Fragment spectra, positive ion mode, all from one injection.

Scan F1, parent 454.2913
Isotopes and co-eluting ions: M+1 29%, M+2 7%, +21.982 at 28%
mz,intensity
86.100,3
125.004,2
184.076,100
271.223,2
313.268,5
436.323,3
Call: Tentatively the lipid LPC 13:0 or its isomer PC O-13:0 (C21H44NO7P, [M+H]+). Eluted at 176 s.

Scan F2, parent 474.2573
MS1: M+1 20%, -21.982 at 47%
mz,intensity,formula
55.059,3,
67.062,7,
69.076,10,
79.063,3,
81.074,7,
85.066,3,
91.059,7,
93.076,7,
95.096,3,
99.082,3,
105.077,10,
107.092,10,
109.111,7,
119.091,14,
121.107,7,
125.098,3,
131.090,3,
133.103,7,C10H13+
135.117,3,
145.104,7,
147.126,3,
149.137,7,
159.125,7,
161.144,14,
163.121,3,
225.864,7,
333.240,100,
431.228,7,
Call: Likely the lipid LPE 18:4 (C23H40NO7P, [M+H]+). Eluted at 176 s.

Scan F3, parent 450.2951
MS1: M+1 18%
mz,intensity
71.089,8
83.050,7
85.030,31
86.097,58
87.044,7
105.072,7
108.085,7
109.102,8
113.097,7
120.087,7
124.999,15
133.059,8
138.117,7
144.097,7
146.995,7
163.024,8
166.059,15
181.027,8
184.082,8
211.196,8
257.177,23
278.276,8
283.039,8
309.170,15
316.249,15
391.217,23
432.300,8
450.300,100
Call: Best ion formula, uncertain: C22H45NO6P+. This ion alone may not settle the call. Eluted at 174 s.

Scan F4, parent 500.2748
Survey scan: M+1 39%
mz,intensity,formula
44.053,11,
79.056,13,C6H7+
81.072,5,C6H9+
91.058,7,
93.072,7,C7H9+
95.087,7,C7H11+
104.110,37,
105.109,16,
107.089,5,
117.071,5,C9H9+
119.088,13,C9H11+
121.102,7,C9H13+
129.058,5,
131.089,7,
135.126,5,
147.117,9,C11H15+
149.134,7,C11H17+
159.116,7,
184.078,47,C12H10NO+
185.080,10,
186.081,17,
187.081,9,
201.162,7,
328.259,7,
359.261,100,C23H35O3+
482.331,7,
494.317,13,
495.308,14,
Call: The ion is C25H43NO7P+. A better scan would help confirm this. Eluted at 176 s.

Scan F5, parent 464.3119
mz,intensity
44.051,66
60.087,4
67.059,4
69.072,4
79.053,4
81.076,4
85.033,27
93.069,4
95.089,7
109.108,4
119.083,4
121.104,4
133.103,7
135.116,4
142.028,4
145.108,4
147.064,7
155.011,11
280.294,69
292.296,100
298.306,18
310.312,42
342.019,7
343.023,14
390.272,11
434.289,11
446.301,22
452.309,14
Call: Best ion formula, uncertain: C23H47NO6P+. A better scan would help confirm this. Eluted at 171 s.

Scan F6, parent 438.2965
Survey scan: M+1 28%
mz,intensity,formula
44.053,34,
56.057,2,
60.082,3,
67.057,2,
77.042,2,
79.056,4,C6H7+
81.069,2,
83.090,2,
84.084,2,
85.030,5,C4H5O2+
89.063,3,
93.073,2,
95.089,2,
97.109,2,
107.085,2,
109.104,2,
119.091,2,
121.105,2,
123.115,2,
133.090,5,
135.119,2,
142.030,2,
155.010,3,
266.284,100,C18H36N+
284.296,43,C18H38NO+
361.235,4,
364.256,8,
420.288,22,C21H43NO5P+
Call: Likely the lipid LPE O-16:1 (C21H44NO6P, [M+H]+). Eluted at 173 s.

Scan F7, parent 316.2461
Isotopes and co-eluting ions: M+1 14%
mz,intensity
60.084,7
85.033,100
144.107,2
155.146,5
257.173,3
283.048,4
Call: The ion is C17H34NO4+. A better scan would help confirm this. Much of the strong signal is not assigned to this ion. Eluted at 174 s.

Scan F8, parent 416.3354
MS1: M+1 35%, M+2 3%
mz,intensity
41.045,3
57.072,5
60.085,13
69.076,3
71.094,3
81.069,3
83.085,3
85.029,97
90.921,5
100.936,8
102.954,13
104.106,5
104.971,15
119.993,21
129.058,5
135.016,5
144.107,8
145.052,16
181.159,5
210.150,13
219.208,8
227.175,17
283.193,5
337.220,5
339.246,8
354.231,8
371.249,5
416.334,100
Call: Formula candidates: C23H46NO5+, score 0.50. If C23H46NO5+: fragments: 210.150 C12H20NO2+, 181.159 C12H21O+, 145.052 C6H9O4+, 119.993 C2H2NO5+, 85.029 C4H5O2+. Eluted at 174 s.

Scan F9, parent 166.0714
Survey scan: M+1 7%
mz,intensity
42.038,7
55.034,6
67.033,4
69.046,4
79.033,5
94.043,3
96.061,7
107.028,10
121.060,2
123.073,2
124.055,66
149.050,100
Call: The ion is C6H8N5O+. A better scan would help confirm this. Much of the strong signal is not assigned to this ion. Eluted at 172 s.

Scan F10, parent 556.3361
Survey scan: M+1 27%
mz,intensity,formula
86.101,2,
104.109,75,C5H14NO+
184.074,96,
258.111,3,
530.346,14,
538.318,12,
548.367,100,
556.336,39,C27H52NNaO7P+ (precursor)
Call: The ion is C27H52NNaO7P+. This ion alone may not settle the call. Eluted at 172 s.

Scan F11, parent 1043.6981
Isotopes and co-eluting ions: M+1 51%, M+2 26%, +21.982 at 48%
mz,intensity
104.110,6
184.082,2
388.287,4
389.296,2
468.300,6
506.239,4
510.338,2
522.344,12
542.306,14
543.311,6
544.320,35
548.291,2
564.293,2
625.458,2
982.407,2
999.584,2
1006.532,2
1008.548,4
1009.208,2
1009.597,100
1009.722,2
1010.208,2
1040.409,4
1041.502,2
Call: Best ion formula, uncertain: C52H105N2O14P2+. This ion alone may not settle the call. Eluted at 174 s.

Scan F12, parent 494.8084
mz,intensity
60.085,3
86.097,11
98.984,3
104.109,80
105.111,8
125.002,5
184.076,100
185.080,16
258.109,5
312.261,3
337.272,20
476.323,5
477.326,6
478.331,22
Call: By mass alone: 104.109 C5H14NO+, 86.097 C5H12N+. Often a marker: 104.109 (choline); isomers are possible. The spectrum may be mixed. Eluted at 175 s.

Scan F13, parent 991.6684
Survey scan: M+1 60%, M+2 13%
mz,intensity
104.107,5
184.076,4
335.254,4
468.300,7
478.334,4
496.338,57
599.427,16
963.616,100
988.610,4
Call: The ion is C48H101N2O14P2+. This ion alone may not settle the call. Eluted at 175 s.

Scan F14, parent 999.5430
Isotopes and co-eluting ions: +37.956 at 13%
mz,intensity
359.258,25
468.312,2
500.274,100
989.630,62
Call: Best ion formula, uncertain: C50H85N2O14P2+. This ion alone may not settle the call. Eluted at 174 s.

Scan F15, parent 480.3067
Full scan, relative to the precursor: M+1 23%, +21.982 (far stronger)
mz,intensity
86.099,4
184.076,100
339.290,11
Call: Precursor loses C2H8NO4P to 339.290. Formula candidates: C25H42N3O6+, score 0.34. Eluted at 172 s.

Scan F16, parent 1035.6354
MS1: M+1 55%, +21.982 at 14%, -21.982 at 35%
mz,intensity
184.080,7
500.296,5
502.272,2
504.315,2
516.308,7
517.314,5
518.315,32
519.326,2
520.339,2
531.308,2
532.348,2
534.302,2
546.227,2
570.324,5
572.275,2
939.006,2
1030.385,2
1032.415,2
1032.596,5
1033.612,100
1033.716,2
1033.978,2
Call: The ion is C52H97N2O14P2+. This ion alone may not settle the call. Eluted at 171 s.

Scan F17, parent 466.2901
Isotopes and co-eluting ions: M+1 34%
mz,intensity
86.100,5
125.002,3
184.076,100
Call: Likely the lipid LPC 14:1 (C22H44NO7P, [M+H]+). Eluted at 174 s.

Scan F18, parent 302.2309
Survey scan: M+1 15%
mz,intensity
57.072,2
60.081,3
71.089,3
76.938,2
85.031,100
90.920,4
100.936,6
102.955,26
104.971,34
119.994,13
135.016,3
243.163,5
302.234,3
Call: Best ion formula, uncertain: C16H32NO4+. Much of the strong signal is not assigned to this ion. Eluted at 175 s.

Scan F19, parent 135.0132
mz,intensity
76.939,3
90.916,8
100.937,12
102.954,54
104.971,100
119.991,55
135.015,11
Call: Likely inorganic or metal-containing ion. Eluted at 174 s.

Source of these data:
Source: Haliotis discus hannai
Acquired on: ABI Sciex 5600 TripleTOF
This injection: method: positive ion mode, HILIC; acclimation: 30 °C for 62 days; material: hepatopancreas; treatment: 31 °C acute heat for 3 hours; chromatography: HILIC; Acquity UPLC BEH Amide (100 x 2.1mm, 1.7µm); heat exposure: group H exposure to 31°C for 3hours
Dataset: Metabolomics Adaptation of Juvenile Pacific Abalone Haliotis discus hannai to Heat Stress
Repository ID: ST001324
